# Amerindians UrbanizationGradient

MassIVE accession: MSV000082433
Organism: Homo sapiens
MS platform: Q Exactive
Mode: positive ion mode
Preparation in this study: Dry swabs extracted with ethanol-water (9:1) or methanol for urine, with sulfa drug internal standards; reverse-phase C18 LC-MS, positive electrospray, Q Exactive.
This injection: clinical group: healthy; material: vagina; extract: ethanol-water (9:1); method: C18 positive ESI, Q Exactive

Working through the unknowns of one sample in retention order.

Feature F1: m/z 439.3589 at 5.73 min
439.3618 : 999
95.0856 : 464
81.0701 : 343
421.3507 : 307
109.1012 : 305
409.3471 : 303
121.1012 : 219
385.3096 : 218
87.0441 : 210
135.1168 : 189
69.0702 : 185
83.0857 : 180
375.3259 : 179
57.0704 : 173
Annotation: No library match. No confident formula. Losses from the precursor: H2O to 421.3507, CH2O to 409.3471. Low-mass fragments fit 135.1168 C10H15+, 109.1012 C8H13+, 95.0856 C7H11+, 87.0441 C4H7O2+, 83.0857 C6H11+, 81.0701 C6H9+, 69.0702 C5H9+, 57.0704 C4H9+.

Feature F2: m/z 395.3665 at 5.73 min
81.0701 : 999 (C6H9+)
95.0856 : 911 (C7H11+)
395.3666 : 788 (precursor)
145.1011 : 656 (C11H13+)
159.1169 : 588 (C12H15+)
133.1011 : 576
109.1013 : 513 (C8H13+)
71.0859 : 509 (C5H11+)
57.0704 : 482 (C4H9+)
83.0857 : 445 (C6H11+)
69.0702 : 431 (C5H9+)
89.0598 : 422
147.1169 : 389 (C11H15+)
97.1012 : 386 (C7H13+)
Annotation: C29H47+; most likely C29H50O2 as [M+H-2H2O]+. No structure assigned. Likely class: Steroids and steroid derivatives.

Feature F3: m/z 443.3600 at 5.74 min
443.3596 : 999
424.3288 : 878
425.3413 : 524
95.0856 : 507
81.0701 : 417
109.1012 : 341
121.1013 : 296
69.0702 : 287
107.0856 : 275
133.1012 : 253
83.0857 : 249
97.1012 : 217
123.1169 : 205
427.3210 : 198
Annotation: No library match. No confident formula. Low-mass fragments fit 123.1169 C9H15+, 109.1012 C8H13+, 107.0856 C8H11+, 97.1012 C7H13+, 95.0856 C7H11+, 83.0857 C6H11+, 81.0701 C6H9+, 69.0702 C5H9+.

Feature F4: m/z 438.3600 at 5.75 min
385.3102 : 999 (C26H41O2+)
375.3260 : 917 (C25H43O2+)
95.0856 : 782 (C7H11+)
81.0701 : 647 (C6H9+)
403.3197 : 628 (C26H43O3+)
109.1013 : 561 (C8H13+)
121.1012 : 417
69.0702 : 410 (C5H9+)
57.0704 : 387 (C4H9+)
97.1013 : 372 (C7H13+)
83.0857 : 365 (C6H11+)
135.1168 : 345 (C10H15+)
71.0859 : 329 (C5H11+)
123.1169 : 325 (C9H15+)
Annotation: C26H48NO4+; most likely C26H44O4 as [M+NH4]+. No structure assigned. A better scan would help confirm this.

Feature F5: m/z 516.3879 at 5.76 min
123.0804 : 999
313.2730 : 675 (C19H37O3+)
481.3521 : 538 (C28H49O6+)
243.1226 : 507 (C12H19O5+)
95.0855 : 404 (C7H11+)
81.0700 : 320 (C6H9+)
187.0965 : 297 (C9H15O4+)
141.0909 : 262 (C8H13O2+)
151.0754 : 261 (C9H11O2+)
57.0704 : 178 (C4H9+)
71.0858 : 163 (C5H11+)
169.0859 : 152 (C9H13O3+)
79.0544 : 115 (C6H7+)
85.1013 : 108 (C6H13+)
Annotation: Ion formula probably C28H54NO7+.

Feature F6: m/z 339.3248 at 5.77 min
57.0704 : 999 (C4H9+)
71.0858 : 737 (C5H11+)
95.0856 : 678 (C7H11+)
83.0857 : 600 (C6H11+)
97.1012 : 582 (C7H13+)
81.0701 : 577 (C6H9+)
69.0703 : 566 (C5H9+)
85.1013 : 515 (C6H13+)
109.1013 : 416 (C8H13+)
121.1012 : 376
135.1167 : 360 (C10H15+)
149.1325 : 275 (C11H17+)
97.0647 : 274 (C6H9O+)
107.0856 : 254 (C8H11+)
Annotation: Tentatively 8-hydroxydocosanoic acid, CCCCCCCCCCCCCCC(O)CCCCCCC(=O)O or a related isomer (C22H44O3, [M+H-H2O]+). Likely class: Fatty Acyls.

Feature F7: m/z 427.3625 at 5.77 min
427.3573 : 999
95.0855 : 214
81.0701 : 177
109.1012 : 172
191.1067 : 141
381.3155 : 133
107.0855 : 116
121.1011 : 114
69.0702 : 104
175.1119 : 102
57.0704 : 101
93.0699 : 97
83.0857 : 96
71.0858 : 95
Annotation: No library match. Formula candidates: C23H47N4O3+ 0.58. Top candidate: [M+H]+ of C23H46N4O3. Assuming C23H47N4O3+: fragments: 191.1067 C12H15O2+, 175.1119 C12H15O+, 109.1012 C8H13+, 107.0855 C8H11+, 95.0855 C7H11+, 93.0699 C7H9+, 83.0857 C6H11+, 81.0701 C6H9+, 71.0858 C5H11+, 69.0702 C5H9+, 57.0704 C4H9+.

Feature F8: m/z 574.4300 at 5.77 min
313.2730 : 999 (C19H37O3+)
283.1536 : 699 (C15H23O5+)
539.3940 : 616 (C31H55O7+)
227.1280 : 513 (C12H19O4+)
163.1118 : 415 (C11H15O+)
181.1223 : 412 (C11H17O2+)
191.1067 : 400 (C12H15O2+)
301.1637 : 373 (C15H25O6+)
57.0704 : 273 (C4H9+)
95.0856 : 271 (C7H11+)
245.1380 : 269 (C12H21O5+)
109.1013 : 229 (C8H13+)
81.0701 : 220 (C6H9+)
71.0858 : 219 (C5H11+)
Annotation: Ion formula probably C31H60NO8+.

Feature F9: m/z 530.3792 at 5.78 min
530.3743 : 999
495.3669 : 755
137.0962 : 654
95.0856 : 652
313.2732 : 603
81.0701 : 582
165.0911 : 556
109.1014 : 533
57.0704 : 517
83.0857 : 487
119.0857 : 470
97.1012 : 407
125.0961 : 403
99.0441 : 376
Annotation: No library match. Formula candidates: C27H52N3O7+ 0.13. Low-mass fragments fit 119.0857 C9H11+, 109.1014 C8H13+, 97.1012 C7H13+, 95.0856 C7H11+, 83.0857 C6H11+, 81.0701 C6H9+, 57.0704 C4H9+.

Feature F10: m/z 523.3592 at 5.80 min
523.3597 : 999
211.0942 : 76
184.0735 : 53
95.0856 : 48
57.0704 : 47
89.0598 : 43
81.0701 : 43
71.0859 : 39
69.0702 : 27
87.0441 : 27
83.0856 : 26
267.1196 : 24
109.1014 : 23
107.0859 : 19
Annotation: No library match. Formula candidates: C28H52NaO7+ 0.11. Low-mass fragments fit 109.1014 C8H13+, 107.0859 C8H11+, 95.0856 C7H11+, 89.0598 C4H9O2+, 87.0441 C4H7O2+, 83.0856 C6H11+, 81.0701 C6H9+, 71.0859 C5H11+, 69.0702 C5H9+, 57.0704 C4H9+. Commonly read as 89.0598 (polyethylene glycol unit), though other structures fit.

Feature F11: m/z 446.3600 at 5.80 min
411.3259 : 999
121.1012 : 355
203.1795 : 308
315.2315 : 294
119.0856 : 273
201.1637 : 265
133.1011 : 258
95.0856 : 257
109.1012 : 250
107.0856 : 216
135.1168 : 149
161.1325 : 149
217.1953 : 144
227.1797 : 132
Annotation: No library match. Formula candidates: C28H48NO3+ 0.29. Low-mass fragments fit 161.1325 C12H17+, 135.1168 C10H15+, 119.0856 C9H11+, 109.1012 C8H13+, 107.0856 C8H11+, 95.0856 C7H11+.

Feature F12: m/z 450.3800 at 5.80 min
143.1068 : 999 (C8H15O2+)
171.1381 : 580 (C10H19O2+)
283.2628 : 531
109.1013 : 144 (C8H13+)
95.0855 : 142 (C7H11+)
81.0701 : 114 (C6H9+)
71.0859 : 113 (C5H11+)
57.0704 : 111 (C4H9+)
127.1116 : 100 (C8H15O+)
121.1014 : 76
83.0857 : 75 (C6H11+)
89.0599 : 70
85.1014 : 66 (C6H13+)
69.0703 : 63 (C5H9+)
Annotation: Ion formula probably C24H52NO6+.
Candidates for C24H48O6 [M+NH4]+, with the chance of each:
2-[2-[2-(2-decoxyethoxy)ethoxy]ethoxy]ethyl hexanoate, CCCCCCCCCCOCCOCCOCCOCCOC(=O)CCCCC (38%)
none of these (62%)

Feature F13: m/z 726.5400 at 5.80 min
57.0704 : 999 (C4H9+)
71.0859 : 996 (C5H11+)
85.1013 : 716 (C6H13+)
363.2896 : 489 (C23H39O3+)
57.0340 : 481 (C3H5O+)
81.0701 : 469 (C6H9+)
585.5237 : 468 (C39H69O3+)
95.0857 : 437 (C7H11+)
93.0699 : 263 (C7H9+)
67.0546 : 240 (C5H7+)
337.2733 : 231 (C21H37O3+)
109.1011 : 214 (C8H13+)
69.0702 : 205 (C5H9+)
107.0855 : 197 (C8H11+)
Annotation: Ion formula probably C41H77NO7P+.

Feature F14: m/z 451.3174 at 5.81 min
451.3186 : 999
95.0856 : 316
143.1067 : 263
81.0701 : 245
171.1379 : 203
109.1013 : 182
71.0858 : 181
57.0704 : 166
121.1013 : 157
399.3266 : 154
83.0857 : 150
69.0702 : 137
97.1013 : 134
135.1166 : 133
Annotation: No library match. Formula candidates: C23H48O6P+ 0.27; C25H43N2O5+ 0.26. Low-mass fragments fit 135.1166 C10H15+, 109.1013 C8H13+, 97.1013 C7H13+, 95.0856 C7H11+, 83.0857 C6H11+, 81.0701 C6H9+, 71.0858 C5H11+, 69.0702 C5H9+, 57.0704 C4H9+.

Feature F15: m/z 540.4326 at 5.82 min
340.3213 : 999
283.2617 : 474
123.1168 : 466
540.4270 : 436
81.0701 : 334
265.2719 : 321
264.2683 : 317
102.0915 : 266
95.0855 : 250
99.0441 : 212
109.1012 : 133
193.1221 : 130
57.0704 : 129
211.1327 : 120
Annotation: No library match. No confident formula. Low-mass fragments fit 123.1168 C9H15+, 109.1012 C8H13+, 95.0855 C7H11+, 81.0701 C6H9+, 57.0704 C4H9+.

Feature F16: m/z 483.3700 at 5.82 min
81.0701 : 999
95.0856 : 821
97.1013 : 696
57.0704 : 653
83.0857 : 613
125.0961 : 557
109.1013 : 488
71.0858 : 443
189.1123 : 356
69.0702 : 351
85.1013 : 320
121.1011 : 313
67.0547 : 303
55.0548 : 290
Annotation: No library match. Formula candidates: C28H51O6+ 0.34. Low-mass fragments fit 109.1013 C8H13+, 97.1013 C7H13+, 95.0856 C7H11+, 85.1013 C6H13+, 83.0857 C6H11+, 81.0701 C6H9+, 71.0858 C5H11+, 69.0702 C5H9+, 67.0547 C5H7+, 57.0704 C4H9+, 55.0548 C4H7+.

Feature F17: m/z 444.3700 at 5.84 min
95.0492 : 999 (C6H7O+)
111.0805 : 478 (C7H11O+)
153.0911 : 444 (C9H13O2+)
113.0598 : 96 (C6H9O2+)
135.0805 : 86 (C9H11O+)
93.0700 : 72 (C7H9+)
95.0855 : 57 (C7H11+)
109.1013 : 48 (C8H13+)
83.0858 : 41 (C6H11+)
81.0701 : 40
107.0857 : 37
83.0494 : 35
69.0703 : 28
57.0704 : 28
Annotation: Ion formula probably C25H50NO5+.

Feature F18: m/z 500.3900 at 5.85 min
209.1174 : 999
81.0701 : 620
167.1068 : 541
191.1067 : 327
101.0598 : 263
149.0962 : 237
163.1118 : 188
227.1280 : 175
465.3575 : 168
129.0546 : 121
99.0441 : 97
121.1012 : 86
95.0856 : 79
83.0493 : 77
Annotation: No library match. No confident formula. Low-mass fragments fit 95.0856 C7H11+, 81.0701 C6H9+.

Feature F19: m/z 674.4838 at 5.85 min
227.1279 : 999 (C12H19O4+)
213.1122 : 974 (C11H17O4+)
83.0857 : 740 (C6H11+)
383.2066 : 668
125.0961 : 619
175.0965 : 517 (C8H15O4+)
189.1121 : 511 (C9H17O4+)
401.2172 : 481 (C20H33O8+)
97.1012 : 450 (C7H13+)
111.0804 : 343 (C7H11O+)
483.3679 : 294 (C28H51O6+)
469.3524 : 291 (C27H49O6+)
157.0860 : 236 (C8H13O3+)
95.0855 : 201 (C7H11+)
Annotation: Ion formula probably C36H68NO10+.

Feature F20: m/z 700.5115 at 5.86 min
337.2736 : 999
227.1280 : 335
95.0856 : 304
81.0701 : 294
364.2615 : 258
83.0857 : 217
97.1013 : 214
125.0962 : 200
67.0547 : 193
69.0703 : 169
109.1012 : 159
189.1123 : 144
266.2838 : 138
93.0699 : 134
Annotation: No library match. Formula candidates: C42H70NO7+ 0.29. Low-mass fragments fit 109.1012 C8H13+, 97.1013 C7H13+, 95.0856 C7H11+, 93.0699 C7H9+, 83.0857 C6H11+, 81.0701 C6H9+, 69.0703 C5H9+, 67.0547 C5H7+.

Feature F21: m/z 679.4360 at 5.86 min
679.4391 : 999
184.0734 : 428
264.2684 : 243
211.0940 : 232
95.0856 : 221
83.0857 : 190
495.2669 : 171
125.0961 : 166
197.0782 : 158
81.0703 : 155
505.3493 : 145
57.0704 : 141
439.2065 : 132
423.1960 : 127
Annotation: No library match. No confident formula. Low-mass fragments fit 95.0856 C7H11+, 83.0857 C6H11+, 81.0703 C6H9+, 57.0704 C4H9+.

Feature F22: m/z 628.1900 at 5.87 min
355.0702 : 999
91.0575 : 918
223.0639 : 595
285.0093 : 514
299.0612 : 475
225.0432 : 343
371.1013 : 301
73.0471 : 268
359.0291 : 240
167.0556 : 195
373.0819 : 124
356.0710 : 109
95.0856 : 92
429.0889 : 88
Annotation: Likely siloxane background ion.

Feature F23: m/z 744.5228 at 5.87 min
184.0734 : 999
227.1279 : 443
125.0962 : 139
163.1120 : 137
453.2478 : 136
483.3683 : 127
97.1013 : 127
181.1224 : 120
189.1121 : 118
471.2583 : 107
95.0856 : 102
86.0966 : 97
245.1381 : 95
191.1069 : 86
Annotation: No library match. No confident formula. Low-mass fragments fit 97.1013 C7H13+, 95.0856 C7H11+, 86.0966 C5H12N+.

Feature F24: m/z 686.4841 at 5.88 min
227.1280 : 999 (C12H19O4+)
123.0804 : 792
413.2172 : 593 (C21H33O8+)
95.0856 : 331 (C7H11+)
481.3522 : 322 (C28H49O6+)
125.0961 : 292
81.0701 : 289 (C6H9+)
189.1121 : 276 (C9H17O4+)
187.0966 : 239 (C9H15O4+)
97.1012 : 228 (C7H13+)
141.0910 : 211 (C8H13O2+)
395.2068 : 144
153.0911 : 137 (C9H13O2+)
79.0545 : 129 (C6H7+)
Annotation: Ion formula probably C37H68NO10+.

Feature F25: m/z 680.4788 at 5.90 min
495.2661 : 999 (C30H40O4P+)
439.2036 : 561 (C26H32O4P+)
551.3285 : 513 (C34H48O4P+)
607.3915 : 500 (C38H56O4P+)
383.1407 : 345 (C22H24O4P+)
663.4539 : 267 (C42H64O4P+)
57.0704 : 194 (C4H9+ from *C(C)(C)C)
327.0771 : 107 (C18H16O4P+)
496.2678 : 95
608.3952 : 71
95.0855 : 61 (C7H11+)
59.0497 : 56 (C3H7O+)
81.0702 : 56 (C6H9+)
552.3354 : 51
Annotation: Likely Tris(2,4-di-tert-butylphenyl)phosphate, CC(C)(C)c1ccc(OP(=O)(Oc2ccc(C(C)(C)C)cc2C(C)(C)C)Oc2ccc(C(C)(C)C)cc2C(C)(C)C)c(C(C)(C)C)c1 (C42H63O4P, [M+NH4]+). Likely class: Organic phosphoric acids and derivatives.
Candidates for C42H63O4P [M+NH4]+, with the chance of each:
Tris(2,4-di-tert-butylphenyl)phosphate, CC(C)(C)c1ccc(OP(=O)(Oc2ccc(C(C)(C)C)cc2C(C)(C)C)Oc2ccc(C(C)(C)C)cc2C(C)(C)C)c(C(C)(C)C)c1 (84%)
none of these (16%)

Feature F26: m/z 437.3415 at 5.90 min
437.3417 : 999 (precursor)
95.0856 : 458 (C7H11+)
81.0701 : 315 (C6H9+)
109.1012 : 290 (C8H13+)
401.3383 : 253
57.0704 : 206 (C4H9+)
402.3449 : 195
121.1012 : 186
69.0702 : 175 (C5H9+)
83.0858 : 168 (C6H11+)
340.2761 : 166 (C24H36O+•)
71.0859 : 163 (C5H11+)
97.1012 : 159 (C7H13+)
123.1169 : 158 (C9H15+)
Annotation: Ion formula probably C30H45O2+.

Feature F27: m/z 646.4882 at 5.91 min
83.0857 : 999 (C6H11+)
355.2119 : 779 (C19H31O6+)
175.0966 : 727 (C8H15O4+)
125.0961 : 713
313.2729 : 637 (C19H37O3+)
97.1012 : 579 (C7H13+)
373.2221 : 539 (C19H33O7+)
213.1122 : 529 (C11H17O4+)
111.0804 : 528 (C7H11O+)
189.1121 : 470 (C9H17O4+)
227.1278 : 470 (C12H19O4+)
95.0856 : 367 (C7H11+)
611.4521 : 335 (C35H63O8+)
129.0910 : 332 (C7H13O2+)
Annotation: Ion formula probably C35H68NO9+.

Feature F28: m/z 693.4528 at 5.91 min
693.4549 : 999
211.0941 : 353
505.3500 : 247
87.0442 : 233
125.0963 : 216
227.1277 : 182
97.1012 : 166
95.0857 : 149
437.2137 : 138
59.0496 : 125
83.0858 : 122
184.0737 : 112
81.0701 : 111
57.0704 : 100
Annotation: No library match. No confident formula. Low-mass fragments fit 97.1012 C7H13+, 95.0857 C7H11+, 87.0442 C4H7O2+, 83.0858 C6H11+, 81.0701 C6H9+, 59.0496 C3H7O+, 57.0704 C4H9+.

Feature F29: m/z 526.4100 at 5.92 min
209.1174 : 999 (C12H17O3+)
491.3731 : 743 (C30H51O5+)
81.0701 : 421 (C6H9+)
167.1067 : 263 (C10H15O2+)
191.1069 : 243 (C12H15O2+)
149.0964 : 219 (C10H13O+)
109.1012 : 175 (C8H13+)
95.0856 : 162 (C7H11+)
163.1118 : 159 (C11H15O+)
101.0598 : 151 (C5H9O2+)
121.1012 : 122
89.0597 : 115
125.0595 : 97 (C7H9O2+)
135.1168 : 97 (C10H15+)
Annotation: C30H56NO6+; most likely C30H52O6 as [M+NH4]+. No structure assigned.
